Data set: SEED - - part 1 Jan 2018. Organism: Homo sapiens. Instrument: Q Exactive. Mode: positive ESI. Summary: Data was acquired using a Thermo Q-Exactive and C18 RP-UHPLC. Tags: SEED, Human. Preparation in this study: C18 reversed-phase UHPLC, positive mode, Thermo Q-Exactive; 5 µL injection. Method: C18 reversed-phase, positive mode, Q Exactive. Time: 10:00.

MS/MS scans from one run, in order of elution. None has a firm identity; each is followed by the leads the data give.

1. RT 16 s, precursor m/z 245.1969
245.1976 / 84 "precursor"
228.1707 / 150 "C11H22N3O2+ (NH3 lost)"
210.1600 / 138 "C11H20N3O+ (H2O + NH3 lost)"
193.1335 / 155
178.0239 / 103
144.0656 / 103
143.0814 / 999 "C6H11N2O2+ (C5H14N2 lost)"
112.8956 / 330
86.0965 / 330 "C5H12N+ (C6H13N3O2 lost)"
84.0808 / 360 "C5H10N+ (C6H15N3O2 lost)"
-> Tentative composition C11H25N4O2+. Likely class: Carboxylic acids and derivatives. Estimated probability 0.61.

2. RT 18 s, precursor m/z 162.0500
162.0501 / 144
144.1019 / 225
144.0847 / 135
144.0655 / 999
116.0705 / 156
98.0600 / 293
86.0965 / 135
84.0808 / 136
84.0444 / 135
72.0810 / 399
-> Fragments with one fitting formula: 84.0444 C4H6NO+.

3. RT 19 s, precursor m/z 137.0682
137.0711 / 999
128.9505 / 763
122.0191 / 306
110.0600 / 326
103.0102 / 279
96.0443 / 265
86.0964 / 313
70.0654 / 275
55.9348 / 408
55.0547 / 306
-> Tentative composition C5H10N2NaO+. Another ion of the same compound would help confirm this.

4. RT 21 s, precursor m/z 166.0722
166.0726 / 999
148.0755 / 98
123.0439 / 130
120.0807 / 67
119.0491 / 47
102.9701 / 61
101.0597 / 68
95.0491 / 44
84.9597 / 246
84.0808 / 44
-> Likely formula C6H7N5O ([M+H]+, ion C6H8N5O+).

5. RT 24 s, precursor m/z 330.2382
330.2385 / 504 "precursor"
312.2270 / 205 "C16H30N3O3+ (H2O lost)"
228.1231 / 999 "C11H18NO4+ (C5H14N2 lost)"
202.1074 / 392 "C9H16NO4+ (C7H16N2 lost)"
169.1338 / 231 "C9H17N2O+ (C7H15NO3 lost)"
152.1073 / 138 "C9H14NO+ (C7H18N2O3 lost)"
101.0598 / 167 "C5H9O2+"
86.0965 / 417 "C5H12N+"
84.0809 / 222 "C5H10N+"
70.0654 / 166 "C4H8N+"
-> Tentative composition C16H32N3O4+. Estimated probability 0.63.

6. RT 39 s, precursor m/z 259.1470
259.1454 / 449 "precursor"
242.1199 / 446 "C12H20NO2S+ (NH3 lost)"
211.1447 / 141 "C11H19N2O2+ (CH4S lost)"
210.1124 / 146
194.1176 / 669 "C11H16NO2+ (CH7NS lost)"
146.9615 / 245
144.0651 / 255
128.9508 / 289
86.0965 / 999 "C5H12N+ (C7H11NO2S lost)"
84.0808 / 854 "C5H10N+ (C7H13NO2S lost)"
-> Tentative composition C12H23N2O2S+. Estimated probability 0.60.

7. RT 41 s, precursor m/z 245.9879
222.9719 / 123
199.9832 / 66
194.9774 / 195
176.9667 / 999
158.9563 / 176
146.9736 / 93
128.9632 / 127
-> Reads as inorganic or metal-containing ion. Estimated probability 0.80.

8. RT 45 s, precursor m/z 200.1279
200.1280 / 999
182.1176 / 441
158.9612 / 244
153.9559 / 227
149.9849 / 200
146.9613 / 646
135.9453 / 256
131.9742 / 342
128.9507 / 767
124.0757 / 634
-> Tentative composition C10H18NO3+. This spectrum alone may not be enough to confirm it. Much of the strong signal is not assigned to this ion.

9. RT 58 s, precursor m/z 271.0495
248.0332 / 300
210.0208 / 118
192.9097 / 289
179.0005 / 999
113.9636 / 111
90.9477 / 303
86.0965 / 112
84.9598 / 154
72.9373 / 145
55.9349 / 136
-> Likely iron adduct ion: FeC7H20N2O3Cl+. Estimated probability 0.78.

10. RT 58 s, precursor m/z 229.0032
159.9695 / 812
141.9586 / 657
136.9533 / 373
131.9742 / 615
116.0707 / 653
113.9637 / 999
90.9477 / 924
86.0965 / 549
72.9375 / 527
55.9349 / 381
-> Reads as inorganic or metal-containing ion. Estimated probability 0.80.

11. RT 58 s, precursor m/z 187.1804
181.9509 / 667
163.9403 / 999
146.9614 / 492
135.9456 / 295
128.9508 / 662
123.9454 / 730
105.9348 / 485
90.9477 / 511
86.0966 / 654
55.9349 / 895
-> Likely formula C10H22N2O ([M+H]+, ion C10H23N2O+). Much of the strong signal is not assigned to this ion.

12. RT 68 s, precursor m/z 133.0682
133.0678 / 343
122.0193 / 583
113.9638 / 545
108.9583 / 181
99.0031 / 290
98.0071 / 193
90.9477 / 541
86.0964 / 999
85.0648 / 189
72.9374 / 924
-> Mass differences fit CH4S to 85.0648.

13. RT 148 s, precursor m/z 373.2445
355.2354 / 301 "C17H31N4O4+ (H2O lost)"
224.1384 / 107 "C11H18N3O2+ (C6H15NO3 lost)"
214.1546 / 151 "C10H20N3O2+ (C7H13NO3 lost)"
197.1287 / 453 "C10H17N2O2+ (C7H16N2O3 lost)"
196.1445 / 697 "C10H18N3O+ (C7H15NO4 lost)"
132.1019 / 699 "C6H14NO2+"
129.1022 / 104 "C6H13N2O+"
129.0659 / 389 "C5H9N2O2+"
86.0966 / 999 "C5H12N+"
84.0810 / 87 "C5H10N+"
-> Tentatively Gln-Leu-Ile, CCC(C)C(NC(=O)C(CC(C)C)NC(=O)C(N)CCC(N)=O)C(=O)O or a related isomer (C17H32N4O5, [M+H]+). Estimated probability 0.52.
Chance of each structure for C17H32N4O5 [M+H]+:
0.08 Gln-Ile-Leu, CCC(C)C(NC(=O)C(N)CCC(N)=O)C(=O)NC(CC(C)C)C(=O)O
0.05 Gln-Leu-Ile, CCC(C)C(NC(=O)C(CC(C)C)NC(=O)C(N)CCC(N)=O)C(=O)O
0.05 Gln-Leu-Leu, CC(C)CC(NC(=O)C(CC(C)C)NC(=O)C(N)CCC(N)=O)C(=O)O
0.82 not listed

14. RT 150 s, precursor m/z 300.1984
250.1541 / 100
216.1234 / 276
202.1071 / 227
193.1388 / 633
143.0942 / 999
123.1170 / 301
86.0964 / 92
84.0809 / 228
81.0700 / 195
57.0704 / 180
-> Fragments with one fitting formula: 123.1170 C9H15+, 86.0964 C5H12N+, 84.0809 C5H10N+, 81.0700 C6H9+, 57.0704 C4H9+.

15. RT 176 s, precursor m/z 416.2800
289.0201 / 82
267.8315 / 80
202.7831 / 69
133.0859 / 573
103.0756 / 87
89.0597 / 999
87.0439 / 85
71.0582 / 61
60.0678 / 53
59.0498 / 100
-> Fragments with one fitting formula: 89.0597 C4H9O2+, 87.0439 C4H7O2+, 59.0498 C3H7O+.

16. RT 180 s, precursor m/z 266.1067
266.1063 / 604 "precursor"
248.0954 / 169 "C11H14N5S+ (H2O lost)"
231.0696 / 71 "C11H11N4S+ (H2O + NH3 lost)"
196.1077 / 30
182.0495 / 999 "C6H8N5S+ (*Nc1nc(SC)nc2nc[nH]c12)"
165.0217 / 34
67.9748 / 35
-> [M+H]+ of C11H15N5OS, probably CSc1nc(NCC=C(C)CO)c2[nH]cnc2n1. Likely class: Imidazopyrimidines. Estimated probability 0.80.
Chance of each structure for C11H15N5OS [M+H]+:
0.80 CSc1nc(NCC=C(C)CO)c2[nH]cnc2n1
0.20 not listed

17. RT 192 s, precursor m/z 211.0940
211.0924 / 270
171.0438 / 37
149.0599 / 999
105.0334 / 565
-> The ion is C9H16NaO4+. Another ion of the same compound would help confirm this.

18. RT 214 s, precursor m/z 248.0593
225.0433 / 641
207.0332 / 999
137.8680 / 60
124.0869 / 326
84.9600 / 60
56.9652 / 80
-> Reads as siloxane background ion. Estimated probability 0.95.

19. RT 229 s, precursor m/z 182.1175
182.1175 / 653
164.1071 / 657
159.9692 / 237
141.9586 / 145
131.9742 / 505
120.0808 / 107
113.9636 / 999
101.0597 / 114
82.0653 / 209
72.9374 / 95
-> Tentative composition C10H16NO2+. Much of the strong signal is not assigned to this ion.

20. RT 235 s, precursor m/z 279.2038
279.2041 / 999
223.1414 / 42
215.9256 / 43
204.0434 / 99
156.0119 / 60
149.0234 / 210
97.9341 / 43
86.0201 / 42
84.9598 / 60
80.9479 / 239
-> The ion is C14H28N2NaO2+. Another ion of the same compound would help confirm this.

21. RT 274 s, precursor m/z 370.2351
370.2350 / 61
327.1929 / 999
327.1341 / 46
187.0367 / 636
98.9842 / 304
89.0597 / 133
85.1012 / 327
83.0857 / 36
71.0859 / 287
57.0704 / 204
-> Fragments with one fitting formula: 89.0597 C4H9O2+, 85.1012 C6H13+, 71.0859 C5H11+, 57.0704 C4H9+. Ranked ion formulas (unconfirmed): C16H37NO6P+ 0.16.

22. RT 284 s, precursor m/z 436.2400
436.2435 / 248 "precursor"
394.2048 / 63
393.2020 / 999 "C16H35NaO7P+ (C2H5N lost)"
313.2341 / 457 "C16H34NaO4+ (C2H6NO3P lost)"
301.8456 / 31
-> Tentative composition C18H40NNaO7P+. Another ion of the same compound would help confirm this. Estimated probability 0.66.

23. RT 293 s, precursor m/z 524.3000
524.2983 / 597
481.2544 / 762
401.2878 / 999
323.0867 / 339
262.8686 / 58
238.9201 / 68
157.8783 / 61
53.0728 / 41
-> Ranked ion formulas (unconfirmed): C24H47NO9P+ 0.15.

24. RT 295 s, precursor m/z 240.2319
240.2322 / 999 "precursor"
223.1700 / 107
195.1747 / 110 "C13H23O+ (C2H7N lost)"
177.1644 / 55 "C13H21+ (C2H9NO lost)"
127.1119 / 214 "C8H15O+ (C7H15N lost)"
121.1011 / 49 "C9H13+ (C6H17NO lost)"
109.1011 / 46 "C8H13+ (C7H17NO lost)"
95.0855 / 56 "C7H11+ (C8H19NO lost)"
83.0854 / 50 "C6H11+ (C9H19NO lost)"
57.0703 / 338 "C4H9+ (C11H21NO lost)"
-> Tentative composition C15H30NO+. Estimated probability 0.83.

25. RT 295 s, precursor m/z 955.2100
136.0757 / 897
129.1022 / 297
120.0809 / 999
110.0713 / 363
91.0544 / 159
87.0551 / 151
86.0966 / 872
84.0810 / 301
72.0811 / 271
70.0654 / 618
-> Fragments with one fitting formula: 120.0809 C8H10N+, 91.0544 C7H7+, 87.0551 C3H7N2O+, 86.0966 C5H12N+, 84.0810 C5H10N+, 72.0811 C4H10N+, 70.0654 C4H8N+.

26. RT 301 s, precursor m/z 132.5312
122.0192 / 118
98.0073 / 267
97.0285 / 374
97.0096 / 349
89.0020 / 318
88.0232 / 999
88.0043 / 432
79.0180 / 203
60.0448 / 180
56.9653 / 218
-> No confident match or formula.

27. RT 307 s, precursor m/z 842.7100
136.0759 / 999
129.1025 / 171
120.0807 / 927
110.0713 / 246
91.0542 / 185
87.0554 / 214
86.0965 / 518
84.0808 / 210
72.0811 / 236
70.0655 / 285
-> Fragments with one fitting formula: 120.0807 C8H10N+, 91.0542 C7H7+, 87.0554 C3H7N2O+, 86.0965 C5H12N+, 84.0808 C5H10N+, 72.0811 C4H10N+, 70.0655 C4H8N+.

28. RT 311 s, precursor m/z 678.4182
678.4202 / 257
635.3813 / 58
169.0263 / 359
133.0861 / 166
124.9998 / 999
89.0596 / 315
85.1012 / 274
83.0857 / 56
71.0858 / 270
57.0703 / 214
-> Fragments with one fitting formula: 89.0596 C4H9O2+, 85.1012 C6H13+, 83.0857 C6H11+, 71.0858 C5H11+, 57.0703 C4H9+.

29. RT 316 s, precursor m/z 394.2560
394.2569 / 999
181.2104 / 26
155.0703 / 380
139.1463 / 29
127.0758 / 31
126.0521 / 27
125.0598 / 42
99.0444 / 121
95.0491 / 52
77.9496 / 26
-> Fragments with one fitting formula: 127.0758 C7H11O2+. Ranked ion formulas (unconfirmed): C22H36NO5+ 0.10.

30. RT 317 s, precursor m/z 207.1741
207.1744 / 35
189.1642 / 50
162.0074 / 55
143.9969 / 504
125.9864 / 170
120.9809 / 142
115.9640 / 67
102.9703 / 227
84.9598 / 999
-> Tentative composition C14H23O+. This spectrum alone may not be enough to confirm it. Much of the strong signal is not assigned to this ion.

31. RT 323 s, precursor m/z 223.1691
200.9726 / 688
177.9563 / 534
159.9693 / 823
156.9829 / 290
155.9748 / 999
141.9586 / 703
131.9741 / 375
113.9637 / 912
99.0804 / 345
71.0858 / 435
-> The ion is C14H23O2+. A better scan would help confirm this. Much of the strong signal is not assigned to this ion.

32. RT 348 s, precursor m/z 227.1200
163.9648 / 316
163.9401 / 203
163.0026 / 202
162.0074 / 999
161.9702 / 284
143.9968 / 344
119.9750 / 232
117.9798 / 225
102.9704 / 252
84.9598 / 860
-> Unassigned.

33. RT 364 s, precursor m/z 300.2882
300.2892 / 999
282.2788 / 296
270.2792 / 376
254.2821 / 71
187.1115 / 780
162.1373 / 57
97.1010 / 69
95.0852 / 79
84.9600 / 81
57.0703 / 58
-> Tentative composition C18H38NO2+.

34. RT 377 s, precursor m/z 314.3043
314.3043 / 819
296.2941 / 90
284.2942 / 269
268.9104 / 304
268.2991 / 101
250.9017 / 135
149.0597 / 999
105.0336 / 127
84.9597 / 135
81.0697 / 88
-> Tentative composition C19H40NO2+.
